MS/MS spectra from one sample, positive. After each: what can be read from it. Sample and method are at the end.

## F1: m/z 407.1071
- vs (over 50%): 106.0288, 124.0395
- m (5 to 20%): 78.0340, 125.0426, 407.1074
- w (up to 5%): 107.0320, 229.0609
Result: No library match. Tentative formulas, best first: C22H19N2O4S+ (92% of fragment height). Small ions: 124.0395 C6H6NO2+, 78.0340 C5H4N+. Eluted at 4.2 min.

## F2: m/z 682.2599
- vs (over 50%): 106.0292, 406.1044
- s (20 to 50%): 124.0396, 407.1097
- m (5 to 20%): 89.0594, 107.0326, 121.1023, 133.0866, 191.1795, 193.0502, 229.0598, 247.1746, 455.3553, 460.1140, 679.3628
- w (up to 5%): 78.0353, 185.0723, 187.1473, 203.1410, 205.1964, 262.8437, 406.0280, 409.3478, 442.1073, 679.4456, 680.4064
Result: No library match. Formula: undetermined. Small ions: 133.0866 C6H13O3+, 124.0396 C6H6NO2+, 89.0594 C4H9O2+. Eluted at 4.2 min.

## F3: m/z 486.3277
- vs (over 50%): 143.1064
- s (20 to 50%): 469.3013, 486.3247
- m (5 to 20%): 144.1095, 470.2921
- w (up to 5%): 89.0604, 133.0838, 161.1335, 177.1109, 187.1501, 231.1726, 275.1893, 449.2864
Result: Ion formula probably C22H48NO10+. This ion alone may not settle the call. Eluted at 4.2 min.
Peaks:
  89.0604 = C4H9O2+
  143.1064 = C8H15O2+
  469.3013 = C22H45O10+ (loss of NH3)
  486.3247 = C22H48NO10+ (precursor)

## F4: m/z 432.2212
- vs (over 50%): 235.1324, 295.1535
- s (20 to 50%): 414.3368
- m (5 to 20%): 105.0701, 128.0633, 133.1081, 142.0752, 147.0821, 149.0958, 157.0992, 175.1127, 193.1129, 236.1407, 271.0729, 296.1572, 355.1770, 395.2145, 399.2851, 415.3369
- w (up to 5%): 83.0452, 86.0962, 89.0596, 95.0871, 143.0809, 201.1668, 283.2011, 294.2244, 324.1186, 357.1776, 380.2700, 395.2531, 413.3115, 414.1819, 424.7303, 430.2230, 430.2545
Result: Ion formula probably C20H34NO9+. A better scan would help confirm this. Eluted at 4.2 min.
Peaks:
  89.0596 = C4H9O2+
  105.0701 = C8H9+
  149.0958 = C10H13O+
  175.1127 = C12H15O+
  235.1324 = C14H19O3+
  236.1407 = C14H20O3+•
  295.1535 = C16H23O5+

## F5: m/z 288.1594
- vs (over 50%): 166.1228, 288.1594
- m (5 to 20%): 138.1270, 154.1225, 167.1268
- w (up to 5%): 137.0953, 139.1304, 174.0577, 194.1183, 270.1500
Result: Likely formula C17H21NO3 ([M+H]+, ion C17H22NO3+). A better scan would help confirm this. Eluted at 4.2 min.
Peaks:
  138.1270 = C9H16N+
  154.1225 = C9H16NO+
  166.1228 = C10H16NO+
  194.1183 = C11H16NO2+ (loss of C6H6O)
  270.1500 = C17H20NO2+ (loss of H2O)
  288.1594 = C17H22NO3+ (precursor)

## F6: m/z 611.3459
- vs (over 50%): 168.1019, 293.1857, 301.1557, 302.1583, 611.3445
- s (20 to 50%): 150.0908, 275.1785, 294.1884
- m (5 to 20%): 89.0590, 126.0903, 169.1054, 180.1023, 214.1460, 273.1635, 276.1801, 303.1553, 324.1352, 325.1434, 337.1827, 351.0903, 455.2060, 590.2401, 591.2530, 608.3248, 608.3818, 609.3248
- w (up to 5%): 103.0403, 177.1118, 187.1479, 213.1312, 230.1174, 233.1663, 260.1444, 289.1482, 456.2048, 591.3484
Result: Likely formula C33H46N4O7 ([M+H]+, ion C33H47N4O7+). A better scan would help confirm this. Eluted at 4.2 min.
Peaks:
  150.0908 = C9H12NO+
  168.1019 = C9H14NO2+
  180.1023 = C10H14NO2+
  187.1479 = C14H19+
  230.1174 = C14H16NO2+
  260.1444 = C19H18N+
  273.1635 = C21H21+
  293.1857 = C16H25N2O3+
  301.1557 = C17H21N2O3+
  302.1583 = C12H22N4O5+•
  303.1553 = C13H23N2O6+
  324.1352 = C18H18N3O3+
  325.1434 = C20H21O4+
  455.2060 = C26H31O7+
  611.3445 = C33H47N4O7+ (precursor)

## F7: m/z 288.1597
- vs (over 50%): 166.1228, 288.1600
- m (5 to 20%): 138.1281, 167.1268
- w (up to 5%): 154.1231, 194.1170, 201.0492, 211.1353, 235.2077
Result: Likely formula C17H21NO3 ([M+H]+, ion C17H22NO3+). A better scan would help confirm this. Eluted at 4.3 min.
Peaks:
  138.1281 = C9H16N+
  154.1231 = C9H16NO+
  166.1228 = C10H16NO+
  194.1170 = C11H16NO2+ (loss of C6H6O)
  288.1600 = C17H22NO3+ (precursor)

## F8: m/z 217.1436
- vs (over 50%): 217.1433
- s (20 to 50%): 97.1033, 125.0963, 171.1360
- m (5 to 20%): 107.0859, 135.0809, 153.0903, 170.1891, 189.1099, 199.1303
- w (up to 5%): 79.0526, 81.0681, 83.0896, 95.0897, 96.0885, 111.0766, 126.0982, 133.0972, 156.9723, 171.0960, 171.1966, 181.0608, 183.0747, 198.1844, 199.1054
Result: Likely formula C11H20O4 ([M+H]+, ion C11H21O4+). A better scan would help confirm this. Eluted at 4.3 min.
Peaks:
  107.0859 = C8H11+
  125.0963 = C8H13O+ (loss of C3H8O3)
  135.0809 = C9H11O+ (loss of C2H10O3)
  153.0903 = C9H13O2+ (loss of C2H8O2)
  217.1433 = C11H21O4+ (precursor)
Candidates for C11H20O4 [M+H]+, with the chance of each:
  azelaic acid monoethyl ester, CCOC(=O)CCCCCCCC(=O)O 0.36
  Dimethyl azelate, COC(=O)CCCCCCCC(=O)OC 0.05
  other 0.59

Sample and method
Organism or sample type: Homo sapiens
Acquired on: maXis impact HD
Study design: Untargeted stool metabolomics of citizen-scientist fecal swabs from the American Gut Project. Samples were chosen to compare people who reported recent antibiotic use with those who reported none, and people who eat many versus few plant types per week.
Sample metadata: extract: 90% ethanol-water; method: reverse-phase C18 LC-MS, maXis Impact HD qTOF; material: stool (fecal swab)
Data set: American Gut Phase 1 - Metabolomics
